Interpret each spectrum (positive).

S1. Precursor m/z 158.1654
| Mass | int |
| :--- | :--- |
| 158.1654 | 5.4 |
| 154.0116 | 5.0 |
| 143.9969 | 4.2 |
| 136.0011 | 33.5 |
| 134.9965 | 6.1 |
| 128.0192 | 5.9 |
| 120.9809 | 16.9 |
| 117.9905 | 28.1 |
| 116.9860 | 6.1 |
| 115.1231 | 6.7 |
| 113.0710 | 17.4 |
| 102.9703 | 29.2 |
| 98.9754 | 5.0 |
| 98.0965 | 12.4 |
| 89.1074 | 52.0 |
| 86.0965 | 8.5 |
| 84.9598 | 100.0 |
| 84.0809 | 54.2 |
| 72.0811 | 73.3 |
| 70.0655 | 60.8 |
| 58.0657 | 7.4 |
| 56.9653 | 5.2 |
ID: Assigned ions: 84.0809 C5H10N+, 72.0811 C4H10N+, 70.0655 C4H8N+. Ion C8H20N3+, likely [M+H]+ of C8H19N3; structure open. Class: Organonitrogen compounds. Estimated probability 0.79. Observed at 0.3 min.
Possible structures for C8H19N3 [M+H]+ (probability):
  0.12 NCC=CCNCCCCN (in silico)
  0.04 N'-[3-(aziridin-1-yl)propyl]propane-1,3-diamine, NCCCNCCCN1CC1
  0.84 other

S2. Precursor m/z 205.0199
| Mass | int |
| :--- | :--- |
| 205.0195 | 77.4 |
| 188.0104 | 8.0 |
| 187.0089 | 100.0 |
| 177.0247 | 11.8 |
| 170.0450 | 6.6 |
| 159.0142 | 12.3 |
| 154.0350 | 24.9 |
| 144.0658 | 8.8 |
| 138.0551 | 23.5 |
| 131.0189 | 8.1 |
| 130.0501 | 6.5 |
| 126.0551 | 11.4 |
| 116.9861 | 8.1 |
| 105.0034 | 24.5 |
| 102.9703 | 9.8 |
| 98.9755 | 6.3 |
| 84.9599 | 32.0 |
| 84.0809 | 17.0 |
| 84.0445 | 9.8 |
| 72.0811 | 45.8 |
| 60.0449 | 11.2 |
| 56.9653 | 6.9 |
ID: Neutral losses: H2O to 187.0089, CO to 177.0247, CH2O2 to 159.0142. Formula: undetermined. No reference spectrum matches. Observed at 0.3 min.

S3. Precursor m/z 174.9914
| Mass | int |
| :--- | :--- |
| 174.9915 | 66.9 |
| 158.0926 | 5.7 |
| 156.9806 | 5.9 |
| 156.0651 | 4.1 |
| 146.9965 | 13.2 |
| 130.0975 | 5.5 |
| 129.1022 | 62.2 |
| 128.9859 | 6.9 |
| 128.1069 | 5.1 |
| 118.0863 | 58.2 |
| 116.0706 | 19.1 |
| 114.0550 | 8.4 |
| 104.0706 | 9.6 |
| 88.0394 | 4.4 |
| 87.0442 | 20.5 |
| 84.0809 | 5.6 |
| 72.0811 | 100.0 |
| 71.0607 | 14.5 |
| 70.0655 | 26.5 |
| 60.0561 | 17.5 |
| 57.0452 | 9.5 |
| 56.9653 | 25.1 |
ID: Neutral losses: CO to 146.9965. Formula: undetermined. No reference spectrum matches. Observed at 0.3 min.

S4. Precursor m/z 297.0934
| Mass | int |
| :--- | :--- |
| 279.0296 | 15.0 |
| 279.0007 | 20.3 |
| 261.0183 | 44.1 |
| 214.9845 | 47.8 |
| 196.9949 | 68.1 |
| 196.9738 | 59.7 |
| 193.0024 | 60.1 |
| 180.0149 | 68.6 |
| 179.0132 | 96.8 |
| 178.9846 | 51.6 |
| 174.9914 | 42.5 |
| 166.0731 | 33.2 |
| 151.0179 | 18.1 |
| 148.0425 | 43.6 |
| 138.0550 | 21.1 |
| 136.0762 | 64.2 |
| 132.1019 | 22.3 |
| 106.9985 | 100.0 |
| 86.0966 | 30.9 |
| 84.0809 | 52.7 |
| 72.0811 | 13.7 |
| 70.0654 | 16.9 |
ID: Fragments with one fitting formula: 86.0966 C5H12N+, 84.0809 C5H10N+, 72.0811 C4H10N+, 70.0654 C4H8N+. Often a marker: 86.0966 (leucine or isoleucine immonium), 84.0809 (lysine or pipecolate immonium), 70.0654 (proline immonium); isomers are possible. Formula: undetermined. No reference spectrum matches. Observed at 0.3 min.

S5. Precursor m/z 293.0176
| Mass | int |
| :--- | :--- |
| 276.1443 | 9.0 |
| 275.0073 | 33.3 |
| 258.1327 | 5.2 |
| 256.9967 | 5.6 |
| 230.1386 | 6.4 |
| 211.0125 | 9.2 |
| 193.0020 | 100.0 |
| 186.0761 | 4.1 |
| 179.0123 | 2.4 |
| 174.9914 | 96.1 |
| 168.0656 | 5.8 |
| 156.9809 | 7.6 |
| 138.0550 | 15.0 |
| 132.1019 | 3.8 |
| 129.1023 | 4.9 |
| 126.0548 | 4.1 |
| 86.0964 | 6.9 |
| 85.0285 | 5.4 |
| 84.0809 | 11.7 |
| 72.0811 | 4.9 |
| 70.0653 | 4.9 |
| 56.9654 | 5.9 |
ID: Reads as metal adduct ion. Estimated probability 0.62. Observed at 0.4 min.

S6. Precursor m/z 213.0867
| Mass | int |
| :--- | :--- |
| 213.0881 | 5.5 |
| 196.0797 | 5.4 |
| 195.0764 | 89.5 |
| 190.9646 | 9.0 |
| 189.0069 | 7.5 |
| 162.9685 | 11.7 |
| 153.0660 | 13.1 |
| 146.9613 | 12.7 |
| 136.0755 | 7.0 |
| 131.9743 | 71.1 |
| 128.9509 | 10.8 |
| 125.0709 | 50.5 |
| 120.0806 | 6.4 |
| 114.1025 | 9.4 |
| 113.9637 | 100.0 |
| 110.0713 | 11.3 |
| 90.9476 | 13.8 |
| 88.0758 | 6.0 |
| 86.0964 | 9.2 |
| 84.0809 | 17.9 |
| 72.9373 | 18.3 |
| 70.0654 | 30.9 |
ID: Neutral losses: H2O to 195.0764, C2H4O2 to 153.0660. Assigned ions: 195.0764 C9H11N2O3+, 125.0709 C6H9N2O+, 70.0654 C4H8N+. Composition C9H13N2O4+; not identified further. Much of the strong signal is not assigned to this ion. Observed at 0.4 min.

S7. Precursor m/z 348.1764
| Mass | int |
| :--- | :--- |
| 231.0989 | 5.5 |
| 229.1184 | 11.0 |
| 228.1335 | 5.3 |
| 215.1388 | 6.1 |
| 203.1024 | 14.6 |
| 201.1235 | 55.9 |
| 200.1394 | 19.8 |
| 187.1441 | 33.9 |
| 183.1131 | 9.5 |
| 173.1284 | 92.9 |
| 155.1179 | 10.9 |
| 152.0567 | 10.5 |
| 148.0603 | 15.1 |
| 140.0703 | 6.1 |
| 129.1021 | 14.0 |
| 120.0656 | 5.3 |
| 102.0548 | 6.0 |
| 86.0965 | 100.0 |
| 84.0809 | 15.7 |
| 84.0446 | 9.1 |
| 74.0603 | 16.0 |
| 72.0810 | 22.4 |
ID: Fragment formulas: 201.1235 C9H17N2O3+, 187.1441 C9H19N2O2+, 173.1284 C8H17N2O2+, 86.0965 C5H12N+. Ion C14H26N3O7+, likely [M+H]+ of C14H25N3O7; structure open. Estimated probability 0.96. Observed at 0.5 min.
Possible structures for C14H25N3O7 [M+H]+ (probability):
  0.17 Leu-Ser-Glu, CC(C)CC(N)C(=O)NC(CO)C(=O)NC(CCC(=O)O)C(=O)O
  0.83 other

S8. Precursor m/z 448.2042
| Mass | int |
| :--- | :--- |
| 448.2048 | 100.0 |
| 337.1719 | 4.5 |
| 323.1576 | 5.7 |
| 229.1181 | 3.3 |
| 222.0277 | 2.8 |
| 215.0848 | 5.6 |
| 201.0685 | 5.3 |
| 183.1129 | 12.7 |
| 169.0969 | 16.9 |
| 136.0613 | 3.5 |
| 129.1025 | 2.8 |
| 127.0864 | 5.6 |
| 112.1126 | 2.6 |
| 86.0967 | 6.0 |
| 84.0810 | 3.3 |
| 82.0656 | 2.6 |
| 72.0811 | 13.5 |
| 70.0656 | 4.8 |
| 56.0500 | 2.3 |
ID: Fragments with one fitting formula: 129.1025 C6H13N2O+, 112.1126 C7H14N+, 86.0967 C5H12N+, 84.0810 C5H10N+, 82.0656 C5H8N+, 72.0811 C4H10N+, 70.0656 C4H8N+, 56.0500 C3H6N+. Often a marker: 86.0967 (leucine or isoleucine immonium), 84.0810 (lysine or pipecolate immonium), 70.0656 (proline immonium); isomers are possible. Formula: undetermined. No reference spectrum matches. Observed at 0.6 min.

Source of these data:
Sample origin: Rattus norvegicus
Acquired on: maXis
Preparation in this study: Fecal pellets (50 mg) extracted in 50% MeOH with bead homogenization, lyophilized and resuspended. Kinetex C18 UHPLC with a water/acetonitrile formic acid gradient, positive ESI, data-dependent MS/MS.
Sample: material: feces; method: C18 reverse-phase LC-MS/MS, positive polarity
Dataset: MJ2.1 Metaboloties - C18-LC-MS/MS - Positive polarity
